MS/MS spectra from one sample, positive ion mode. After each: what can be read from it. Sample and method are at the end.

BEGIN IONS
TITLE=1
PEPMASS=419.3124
419.3138 100 C26H43O4+ precursor
149.0229 81 C8H5O3+
275.1636 14 C17H23O3+
293.1729 12 C17H25O4+
71.0879 11
88.1129 10
127.1480 9 C9H19+
167.0316 7
85.1023 6 C6H13+
358.9568 6
89.1171 5
314.9753 4
57.0720 4
336.1932 4
334.0087 3
384.3288 3
102.1274 3
318.1833 3
END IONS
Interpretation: [M+H]+ of C26H42O4; probably Diisononyl phthalate, CC(C)CCCCCCOC(=O)c1ccccc1C(=O)OCCCCCCC(C)C or a near isomer. Likely class: Benzene and substituted derivatives. A better scan would help confirm this. RT 17.1 min.
Candidates for C26H42O4 [M+H]+, with the chance of each: Diisononyl phthalate, CC(C)CCCCCCOC(=O)c1ccccc1C(=O)OCCCCCCC(C)C, p=0.71 | Bis(3,5,5-trimethylhexyl) phthalate, CC(CCOC(=O)c1ccccc1C(=O)OCCC(C)CC(C)(C)C)CC(C)(C)C, p=0.07 | something else, p=0.22

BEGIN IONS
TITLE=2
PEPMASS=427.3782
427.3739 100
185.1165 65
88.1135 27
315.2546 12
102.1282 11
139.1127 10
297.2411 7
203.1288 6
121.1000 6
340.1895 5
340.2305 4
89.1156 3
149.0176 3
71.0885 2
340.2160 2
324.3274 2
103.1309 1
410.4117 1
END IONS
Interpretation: Small ions: 139.1127 C9H15O+, 102.1282 C6H16N+. RT 13.6 min.

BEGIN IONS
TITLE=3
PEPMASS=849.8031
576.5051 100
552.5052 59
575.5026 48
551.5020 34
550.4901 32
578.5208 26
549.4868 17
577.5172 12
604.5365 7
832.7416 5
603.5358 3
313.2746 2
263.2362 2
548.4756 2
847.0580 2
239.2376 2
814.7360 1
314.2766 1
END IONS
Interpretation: Ion formula probably C53H105N2O5+. Another ion of the same compound would help confirm this. Some main peaks are unassigned, so the spectrum may be mixed. RT 10.4 min.

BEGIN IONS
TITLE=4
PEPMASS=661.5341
661.5335 100 C39H74NaO6+ precursor
461.3604 2 C27H50NaO4+
433.3186 1
405.2974 1 C23H42NaO4+
495.4281 1
659.5270 1
439.3795 1 C27H51O4+
END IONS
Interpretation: Ion formula probably C39H74NaO6+. RT 8.7 min.

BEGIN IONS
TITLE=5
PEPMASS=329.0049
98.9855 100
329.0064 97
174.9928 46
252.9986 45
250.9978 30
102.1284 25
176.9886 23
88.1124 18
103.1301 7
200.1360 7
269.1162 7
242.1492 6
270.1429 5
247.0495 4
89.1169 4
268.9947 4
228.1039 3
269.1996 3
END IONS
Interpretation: Small ions: 102.1284 C6H16N+, 88.1124 C5H14N+. RT 11.1 min.

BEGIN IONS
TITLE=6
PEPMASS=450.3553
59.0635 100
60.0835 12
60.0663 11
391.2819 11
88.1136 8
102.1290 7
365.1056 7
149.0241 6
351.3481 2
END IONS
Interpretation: Neutral losses: C3H9N to 391.2819. Small ions: 102.1290 C6H16N+. RT 17.6 min.

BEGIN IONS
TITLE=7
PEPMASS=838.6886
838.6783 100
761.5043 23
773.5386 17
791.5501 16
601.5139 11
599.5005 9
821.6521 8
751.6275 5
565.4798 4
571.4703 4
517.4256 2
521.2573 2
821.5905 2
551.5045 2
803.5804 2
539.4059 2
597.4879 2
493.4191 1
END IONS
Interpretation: Ion formula probably C53H92NO6+. RT 9.5 min.

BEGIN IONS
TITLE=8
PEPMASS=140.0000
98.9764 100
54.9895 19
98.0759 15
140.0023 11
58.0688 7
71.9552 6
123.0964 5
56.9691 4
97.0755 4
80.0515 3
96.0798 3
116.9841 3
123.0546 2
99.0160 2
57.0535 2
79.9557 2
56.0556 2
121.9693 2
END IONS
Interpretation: Reads as inorganic or metal-containing ion. RT 17.7 min.

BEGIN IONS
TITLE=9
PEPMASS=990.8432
990.8410 100 C64H112NO6+ precursor
88.1124 13
826.6985 5 C53H94O6+•
905.7540 1 C59H101O6+ loss of C5H11N
955.5900 1
905.7189 1
909.5538 1
973.6439 1
930.7220 1
END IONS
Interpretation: Ion formula probably C64H112NO6+. RT 10.1 min.

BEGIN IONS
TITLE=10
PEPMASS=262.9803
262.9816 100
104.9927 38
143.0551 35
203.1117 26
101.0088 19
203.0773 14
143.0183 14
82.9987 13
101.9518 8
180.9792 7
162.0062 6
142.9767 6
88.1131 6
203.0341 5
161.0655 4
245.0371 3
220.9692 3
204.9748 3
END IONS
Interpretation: No confident match or formula. RT 17.7 min.

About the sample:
Sample origin: Homo sapiens
Method: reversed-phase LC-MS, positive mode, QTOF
Treatment: rest
Clinical group: scleroderma with PAH
Material: plasma
Title: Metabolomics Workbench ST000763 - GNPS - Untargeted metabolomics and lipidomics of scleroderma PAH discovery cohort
